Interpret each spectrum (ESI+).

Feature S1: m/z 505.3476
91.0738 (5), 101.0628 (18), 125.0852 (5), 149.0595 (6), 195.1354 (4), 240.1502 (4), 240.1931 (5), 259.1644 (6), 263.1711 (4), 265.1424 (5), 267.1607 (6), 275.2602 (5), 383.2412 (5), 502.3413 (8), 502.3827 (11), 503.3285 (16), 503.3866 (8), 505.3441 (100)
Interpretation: Fragments with one fitting formula: 91.0738 C4H11O2+. No formula scored well. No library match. Eluted at 435 s.

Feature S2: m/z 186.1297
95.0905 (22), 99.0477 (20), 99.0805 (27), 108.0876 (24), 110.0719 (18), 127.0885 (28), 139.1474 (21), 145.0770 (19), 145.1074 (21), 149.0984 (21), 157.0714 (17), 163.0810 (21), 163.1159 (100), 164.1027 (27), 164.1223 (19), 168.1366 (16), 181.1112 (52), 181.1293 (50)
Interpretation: Fragments with one fitting formula: 139.1474 C10H19+. No formula scored well. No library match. Eluted at 231 s.

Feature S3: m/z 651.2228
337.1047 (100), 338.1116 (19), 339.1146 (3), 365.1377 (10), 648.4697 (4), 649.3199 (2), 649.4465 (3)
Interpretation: Tentative composition C36H36NaO10+. A better scan would help confirm this. Eluted at 423 s.

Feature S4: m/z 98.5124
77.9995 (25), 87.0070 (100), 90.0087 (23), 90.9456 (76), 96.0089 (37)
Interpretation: No formula scored well. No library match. Eluted at 600 s.

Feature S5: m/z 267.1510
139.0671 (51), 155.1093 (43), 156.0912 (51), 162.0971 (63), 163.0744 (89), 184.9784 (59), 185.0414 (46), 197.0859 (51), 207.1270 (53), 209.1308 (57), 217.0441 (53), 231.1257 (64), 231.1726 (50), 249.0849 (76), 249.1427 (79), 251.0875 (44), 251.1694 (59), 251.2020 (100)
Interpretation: Losses from the precursor: H2O to 249.1427. No formula scored well. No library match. Eluted at 231 s.

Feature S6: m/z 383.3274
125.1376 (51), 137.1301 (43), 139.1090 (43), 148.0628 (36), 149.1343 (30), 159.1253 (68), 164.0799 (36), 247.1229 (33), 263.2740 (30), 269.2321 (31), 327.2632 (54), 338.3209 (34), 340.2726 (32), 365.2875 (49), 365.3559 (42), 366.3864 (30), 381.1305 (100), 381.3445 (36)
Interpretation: Losses from the precursor: C4H8 to 327.2632. Fragments with one fitting formula: 149.1343 C11H17+. No formula scored well. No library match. Eluted at 527 s.

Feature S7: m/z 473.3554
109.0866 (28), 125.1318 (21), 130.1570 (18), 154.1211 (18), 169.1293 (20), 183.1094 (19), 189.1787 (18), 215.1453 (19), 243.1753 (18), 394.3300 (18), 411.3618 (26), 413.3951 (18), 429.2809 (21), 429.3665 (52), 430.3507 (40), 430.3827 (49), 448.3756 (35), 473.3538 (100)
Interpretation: Losses from the precursor: HNCO to 430.3507, CO2 to 429.3665. Fragments with one fitting formula: 125.1318 C9H17+. No formula scored well. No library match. Eluted at 531 s.

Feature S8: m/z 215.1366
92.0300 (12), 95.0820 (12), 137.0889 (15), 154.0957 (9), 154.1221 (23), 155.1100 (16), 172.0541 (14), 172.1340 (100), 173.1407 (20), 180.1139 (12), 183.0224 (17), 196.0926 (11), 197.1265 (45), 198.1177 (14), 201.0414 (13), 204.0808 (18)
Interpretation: Ion C10H19N2O3+, likely [M+H]+ of C10H18N2O3; structure open. A better scan would help confirm this. Eluted at 156 s.
Fragment ions: 154.1221 C9H16NO+; 172.1340 C9H18NO2+; 197.1265 C10H17N2O2+
Chance of each structure for C10H18N2O3 [M+H]+: Dethiobiotin, CC1NC(=O)NC1CCCCCC(=O)O (0.35); 2-[1-[(carbamoylamino)methyl]cyclohexyl]acetic acid, NC(=O)NCC1(CC(=O)O)CCCCC1 (0.14); other (0.51)

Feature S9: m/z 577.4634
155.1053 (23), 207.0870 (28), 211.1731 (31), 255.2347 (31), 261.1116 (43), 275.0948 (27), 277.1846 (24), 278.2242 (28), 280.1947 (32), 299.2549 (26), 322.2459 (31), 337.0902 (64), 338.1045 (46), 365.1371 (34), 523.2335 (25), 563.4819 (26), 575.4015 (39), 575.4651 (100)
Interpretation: No formula scored well. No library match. Eluted at 566 s.

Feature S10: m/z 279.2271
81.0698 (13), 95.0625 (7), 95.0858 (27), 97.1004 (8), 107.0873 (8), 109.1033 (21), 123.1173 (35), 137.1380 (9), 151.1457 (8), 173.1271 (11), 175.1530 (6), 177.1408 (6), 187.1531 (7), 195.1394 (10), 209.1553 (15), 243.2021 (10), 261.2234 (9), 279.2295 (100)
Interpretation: Fragments with one fitting formula: 97.1004 C7H13+. No formula scored well. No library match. Eluted at 353 s.

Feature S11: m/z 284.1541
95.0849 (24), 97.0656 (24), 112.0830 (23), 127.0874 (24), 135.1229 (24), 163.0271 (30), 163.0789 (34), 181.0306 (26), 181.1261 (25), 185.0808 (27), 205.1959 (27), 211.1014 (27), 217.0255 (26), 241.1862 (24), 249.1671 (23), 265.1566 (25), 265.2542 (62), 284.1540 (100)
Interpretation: No formula scored well. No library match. Eluted at 195 s.

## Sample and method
Sample origin: Homo sapiens
MS platform: maXis
Treatment: decomposition of donor body outdoors
Extract: 80% methanol
Method: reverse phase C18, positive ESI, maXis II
Clinical group: deceased
Material: skin swab
Study: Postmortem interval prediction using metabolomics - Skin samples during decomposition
